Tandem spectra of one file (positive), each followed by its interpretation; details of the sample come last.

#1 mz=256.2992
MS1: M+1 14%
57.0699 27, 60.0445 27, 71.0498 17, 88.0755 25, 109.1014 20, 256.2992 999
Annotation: Best ion formula, uncertain: C17H38N+. Eluted at 469 s.

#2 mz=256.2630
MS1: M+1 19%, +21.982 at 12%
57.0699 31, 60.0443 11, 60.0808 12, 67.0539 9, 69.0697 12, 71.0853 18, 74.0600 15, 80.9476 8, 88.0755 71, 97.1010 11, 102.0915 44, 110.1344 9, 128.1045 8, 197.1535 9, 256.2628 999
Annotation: [M+H]+ of C16H33NO; probably Palmitamide, CCCCCCCCCCCCCCCC(N)=O or a near isomer. Eluted at 478 s.
Chance of each structure for C16H33NO [M+H]+: 83% Palmitamide, CCCCCCCCCCCCCCCC(N)=O; 17% none of these
Peaks: 57.0699 = C4H9+ loss of C12H25NO; 60.0443 = C2H6NO+ loss of C14H28; 60.0808 = C3H10N+ loss of C13H24O; 67.0539 = C5H7+ loss of C11H27NO; 69.0697 = C5H9+ loss of C11H25NO; 71.0853 = C5H11+ loss of C11H23NO; 74.0600 = C3H8NO+ loss of C13H26; 88.0755 = C4H10NO+ loss of C12H24; 97.1010 = C7H13+ loss of C9H21NO; 102.0915 = C5H12NO+ loss of C11H22; 256.2628 = C16H34NO+ precursor

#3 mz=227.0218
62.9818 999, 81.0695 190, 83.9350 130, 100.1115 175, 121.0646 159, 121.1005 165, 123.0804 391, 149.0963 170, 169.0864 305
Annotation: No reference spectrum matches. No formula scored well. The spectrum may be mixed. Eluted at 479 s.

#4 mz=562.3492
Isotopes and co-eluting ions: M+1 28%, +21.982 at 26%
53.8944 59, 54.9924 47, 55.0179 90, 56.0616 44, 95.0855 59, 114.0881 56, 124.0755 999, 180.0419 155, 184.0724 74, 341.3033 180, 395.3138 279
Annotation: Best ion formula, uncertain: C28H53NO8P+. This ion alone may not settle the call. Eluted at 473 s.
Peaks: 55.0179 = C3H3O+; 95.0855 = C7H11+; 124.0755 = C7H10NO+; 180.0419 = C5H11NO4P+; 184.0724 = C5H15NO4P+; 341.3033 = C21H41O3+; 395.3138 = C24H43O4+ loss of C4H10NO4P

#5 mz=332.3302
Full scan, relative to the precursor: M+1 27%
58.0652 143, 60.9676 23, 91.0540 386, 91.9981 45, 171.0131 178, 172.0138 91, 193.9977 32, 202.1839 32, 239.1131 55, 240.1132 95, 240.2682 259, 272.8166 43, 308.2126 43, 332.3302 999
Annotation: Tentatively Benzyl-dimethyl-tetradecylammonium, CCCCCCCCCCCCCC[N+](C)(C)Cc1ccccc1 or a related isomer (C23H42N, [M]+). Eluted at 473 s.
Chance of each structure for C23H42N [M]+: 61% Benzyl-dimethyl-tetradecylammonium, CCCCCCCCCCCCCC[N+](C)(C)Cc1ccccc1; 39% none of these
Peaks: 58.0652 = C3H8N+; 91.0540 = C7H7+; 240.2682 = C16H34N+ loss of C7H8; 332.3302 = C23H42N+ precursor

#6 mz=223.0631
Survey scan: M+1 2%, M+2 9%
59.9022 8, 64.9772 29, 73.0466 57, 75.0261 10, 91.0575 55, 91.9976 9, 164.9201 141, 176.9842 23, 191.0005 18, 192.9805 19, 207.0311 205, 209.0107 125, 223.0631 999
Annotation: Likely siloxane background ion. Eluted at 470 s.

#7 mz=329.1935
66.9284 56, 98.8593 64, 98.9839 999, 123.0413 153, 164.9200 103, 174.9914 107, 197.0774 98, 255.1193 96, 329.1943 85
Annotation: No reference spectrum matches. Formula candidates: C15H30NaO6+ 0.16. The spectrum may be mixed. Eluted at 469 s.

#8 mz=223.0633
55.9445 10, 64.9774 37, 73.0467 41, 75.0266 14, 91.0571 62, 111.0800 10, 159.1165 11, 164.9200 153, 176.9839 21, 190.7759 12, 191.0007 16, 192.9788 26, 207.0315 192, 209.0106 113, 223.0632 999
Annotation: Likely siloxane background ion. Eluted at 477 s.

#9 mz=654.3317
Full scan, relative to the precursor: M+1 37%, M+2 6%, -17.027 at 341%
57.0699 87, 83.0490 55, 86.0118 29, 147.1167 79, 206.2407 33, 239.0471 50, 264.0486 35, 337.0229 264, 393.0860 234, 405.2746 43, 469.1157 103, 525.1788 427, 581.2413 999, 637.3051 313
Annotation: Tentatively CC(C)(C)c1ccc(OP2(=O)OCC3(CO2)COP(=O)(Oc2ccc(C(C)(C)C)cc2C(C)(C)C)OC3)c(C(C)(C)C)c1 (C33H50O8P2, [M+NH4]+). Eluted at 467 s.
Chance of each structure for C33H50O8P2 [M+NH4]+: 66% CC(C)(C)c1ccc(OP2(=O)OCC3(CO2)COP(=O)(Oc2ccc(C(C)(C)C)cc2C(C)(C)C)OC3)c(C(C)(C)C)c1; 34% none of these
Peaks: 57.0699 = C4H9+; 83.0490 = C5H7O+; 147.1167 = C11H15+; 239.0471 = C11H12O4P+; 337.0229 = C11H15O8P2+; 393.0860 = C15H23O8P2+; 405.2746 = C21H42O5P+; 469.1157 = C21H27O8P2+ loss of C12H27N; 525.1788 = C25H35O8P2+ loss of C8H19N; 581.2413 = C29H43O8P2+ loss of C4H11N; 637.3051 = C33H51O8P2+ loss of NH3

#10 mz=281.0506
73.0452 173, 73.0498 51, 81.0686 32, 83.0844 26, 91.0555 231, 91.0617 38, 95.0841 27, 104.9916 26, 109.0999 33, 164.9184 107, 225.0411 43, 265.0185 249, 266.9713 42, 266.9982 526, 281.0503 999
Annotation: Likely siloxane background ion. Eluted at 478 s.

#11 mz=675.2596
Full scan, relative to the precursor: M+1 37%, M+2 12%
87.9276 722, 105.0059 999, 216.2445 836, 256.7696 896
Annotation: Best ion formula, uncertain: C33H50KO8P2+. This ion alone may not settle the call. Some main peaks are unassigned, so the spectrum may be mixed. Eluted at 475 s.

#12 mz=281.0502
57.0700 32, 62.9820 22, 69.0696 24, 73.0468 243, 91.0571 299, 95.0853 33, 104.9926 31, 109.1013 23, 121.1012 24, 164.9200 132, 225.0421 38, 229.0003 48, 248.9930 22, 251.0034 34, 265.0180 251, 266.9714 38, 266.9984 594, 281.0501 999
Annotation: Likely siloxane background ion. Eluted at 472 s.

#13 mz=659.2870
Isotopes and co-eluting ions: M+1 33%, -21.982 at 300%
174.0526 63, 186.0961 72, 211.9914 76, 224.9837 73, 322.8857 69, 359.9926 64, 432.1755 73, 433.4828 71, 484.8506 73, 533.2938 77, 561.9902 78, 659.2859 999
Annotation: Best ion formula, uncertain: C33H50NaO8P2+. This ion alone may not settle the call. Eluted at 467 s.

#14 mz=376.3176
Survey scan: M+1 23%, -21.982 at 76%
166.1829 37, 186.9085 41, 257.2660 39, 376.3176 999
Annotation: Ion formula C22H43NNaO2+; adduct and structure open. This ion alone may not settle the call. Eluted at 475 s.

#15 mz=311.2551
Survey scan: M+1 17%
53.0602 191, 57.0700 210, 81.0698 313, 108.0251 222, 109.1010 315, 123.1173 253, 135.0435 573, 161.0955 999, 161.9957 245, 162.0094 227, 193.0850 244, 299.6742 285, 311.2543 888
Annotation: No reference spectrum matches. Formula candidates: C17H36NaO3+ 0.09. Low-mass fragments fit 109.1010 C8H13+, 81.0698 C6H9+, 57.0700 C4H9+. Eluted at 479 s.

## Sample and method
Organism: Homo sapiens
Acquired on: Thermo Q Exactive Orbitrap
Time: 24 hours
Method: reversed phase C18, positive mode
Genotype: wild type
Material: lung cancer cells
Strain: A549
Run details: sample source: A549 cell line
Project: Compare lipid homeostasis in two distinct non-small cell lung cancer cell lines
